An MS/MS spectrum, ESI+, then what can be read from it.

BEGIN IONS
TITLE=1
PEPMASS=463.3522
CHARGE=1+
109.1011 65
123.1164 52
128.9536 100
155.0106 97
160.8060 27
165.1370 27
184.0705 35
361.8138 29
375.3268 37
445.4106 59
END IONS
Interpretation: Fragments with one fitting formula: 123.1164 C9H15+, 109.1011 C8H13+. RT 2127 s.

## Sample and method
Source: Homo sapiens
Instrument: LTQ Orbitrap Velos
Preparation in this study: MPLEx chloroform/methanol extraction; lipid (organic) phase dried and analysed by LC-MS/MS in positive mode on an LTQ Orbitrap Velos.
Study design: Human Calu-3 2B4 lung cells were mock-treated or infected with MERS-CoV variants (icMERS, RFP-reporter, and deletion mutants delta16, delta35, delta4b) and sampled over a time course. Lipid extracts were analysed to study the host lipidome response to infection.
Run details: treatment: MERS-CoV delta4b mutant infection; method: lipidomics, positive mode; time: 0 hours; material: Calu-3 2B4 cells
Project: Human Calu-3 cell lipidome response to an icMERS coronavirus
